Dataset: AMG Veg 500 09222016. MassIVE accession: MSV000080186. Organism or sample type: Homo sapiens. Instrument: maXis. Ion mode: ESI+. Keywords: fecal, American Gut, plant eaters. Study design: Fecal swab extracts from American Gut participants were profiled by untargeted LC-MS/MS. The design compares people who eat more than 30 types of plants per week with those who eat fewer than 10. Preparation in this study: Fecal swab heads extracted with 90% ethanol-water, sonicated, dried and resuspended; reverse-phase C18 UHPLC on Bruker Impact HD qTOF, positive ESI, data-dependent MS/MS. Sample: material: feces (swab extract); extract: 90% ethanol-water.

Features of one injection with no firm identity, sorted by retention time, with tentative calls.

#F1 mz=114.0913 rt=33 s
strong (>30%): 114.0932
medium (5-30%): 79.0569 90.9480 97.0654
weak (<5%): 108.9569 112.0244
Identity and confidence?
Precursor loses NH3 to 97.0654. Small ions: 97.0654 C6H9O+.

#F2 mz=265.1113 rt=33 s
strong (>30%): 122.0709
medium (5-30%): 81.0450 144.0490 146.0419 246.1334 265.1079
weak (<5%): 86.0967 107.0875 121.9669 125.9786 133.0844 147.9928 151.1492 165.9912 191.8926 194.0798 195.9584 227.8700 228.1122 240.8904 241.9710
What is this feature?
The ion is C12H17N4OS+. This scan alone may not settle the call. (p = 0.98).
Peak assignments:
122.0709 = C6H8N3+
81.0450 = C4H5N2+

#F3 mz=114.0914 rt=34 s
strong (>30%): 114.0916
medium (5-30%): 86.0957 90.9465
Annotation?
The ion is C6H12NO+. This scan alone may not settle the call.

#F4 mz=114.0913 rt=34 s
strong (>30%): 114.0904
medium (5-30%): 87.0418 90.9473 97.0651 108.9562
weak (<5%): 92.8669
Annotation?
The ion is C6H12NO+.

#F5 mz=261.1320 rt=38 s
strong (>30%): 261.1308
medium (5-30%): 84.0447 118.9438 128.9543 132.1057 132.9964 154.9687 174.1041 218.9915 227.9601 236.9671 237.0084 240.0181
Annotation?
Best ion formula, uncertain: C10H22NaO6+. Another ion of the same compound would help confirm this. Much of the strong signal is not assigned to this ion.

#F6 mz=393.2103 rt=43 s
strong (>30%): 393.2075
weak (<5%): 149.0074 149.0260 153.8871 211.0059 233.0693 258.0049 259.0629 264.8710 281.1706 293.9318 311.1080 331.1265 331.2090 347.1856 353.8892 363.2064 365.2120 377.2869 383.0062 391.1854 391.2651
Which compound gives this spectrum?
Best ion formula, uncertain: C16H34NaO9+. Another ion of the same compound would help confirm this.

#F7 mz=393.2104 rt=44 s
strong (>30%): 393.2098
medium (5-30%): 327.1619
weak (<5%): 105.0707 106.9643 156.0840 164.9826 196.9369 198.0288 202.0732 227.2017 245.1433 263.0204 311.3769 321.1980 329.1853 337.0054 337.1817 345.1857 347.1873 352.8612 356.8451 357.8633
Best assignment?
Best ion formula, uncertain: C16H34NaO9+. Another ion of the same compound would help confirm this.

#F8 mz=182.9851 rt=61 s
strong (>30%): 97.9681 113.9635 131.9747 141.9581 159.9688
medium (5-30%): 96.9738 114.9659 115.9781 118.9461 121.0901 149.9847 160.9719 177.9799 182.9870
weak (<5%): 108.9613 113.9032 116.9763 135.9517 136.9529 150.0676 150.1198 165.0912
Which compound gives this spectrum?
Likely inorganic or metal-containing ion. (p = 0.80)

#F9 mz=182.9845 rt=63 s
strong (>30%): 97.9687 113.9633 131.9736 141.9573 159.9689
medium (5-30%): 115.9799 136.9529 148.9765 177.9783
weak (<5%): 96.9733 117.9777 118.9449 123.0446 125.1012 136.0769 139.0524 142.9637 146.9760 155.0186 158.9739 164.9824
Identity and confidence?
Likely inorganic or metal-containing ion. (p = 0.80)

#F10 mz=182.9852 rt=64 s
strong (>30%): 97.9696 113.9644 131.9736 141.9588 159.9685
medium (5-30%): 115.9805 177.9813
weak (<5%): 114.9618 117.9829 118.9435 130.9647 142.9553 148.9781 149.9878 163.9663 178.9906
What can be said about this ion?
Likely inorganic or metal-containing ion. (p = 0.80)

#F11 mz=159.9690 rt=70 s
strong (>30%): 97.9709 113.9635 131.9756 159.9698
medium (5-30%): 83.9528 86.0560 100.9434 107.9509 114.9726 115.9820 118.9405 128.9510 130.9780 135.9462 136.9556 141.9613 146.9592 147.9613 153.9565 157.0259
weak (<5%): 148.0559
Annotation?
Likely inorganic or metal-containing ion. (p = 0.80)

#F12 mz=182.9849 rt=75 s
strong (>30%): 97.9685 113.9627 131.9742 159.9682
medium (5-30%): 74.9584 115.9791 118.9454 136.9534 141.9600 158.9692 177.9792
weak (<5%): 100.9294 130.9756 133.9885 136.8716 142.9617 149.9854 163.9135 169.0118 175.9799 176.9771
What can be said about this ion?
Likely inorganic or metal-containing ion. (p = 0.80)

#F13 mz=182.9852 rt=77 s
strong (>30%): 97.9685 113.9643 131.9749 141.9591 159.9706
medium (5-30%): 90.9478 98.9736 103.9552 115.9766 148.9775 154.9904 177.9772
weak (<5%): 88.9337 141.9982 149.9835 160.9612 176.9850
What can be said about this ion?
Likely inorganic or metal-containing ion. (p = 0.80)

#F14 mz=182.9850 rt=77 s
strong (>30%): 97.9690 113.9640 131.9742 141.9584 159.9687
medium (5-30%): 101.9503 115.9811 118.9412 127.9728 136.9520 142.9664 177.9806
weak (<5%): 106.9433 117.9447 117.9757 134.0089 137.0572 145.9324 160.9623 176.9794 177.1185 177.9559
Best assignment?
Likely inorganic or metal-containing ion. (p = 0.80)

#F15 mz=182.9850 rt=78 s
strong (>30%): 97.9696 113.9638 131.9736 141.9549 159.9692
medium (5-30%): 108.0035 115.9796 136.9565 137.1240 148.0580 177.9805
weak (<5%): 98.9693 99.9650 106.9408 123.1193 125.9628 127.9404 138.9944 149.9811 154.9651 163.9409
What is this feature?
Likely inorganic or metal-containing ion. (p = 0.80)
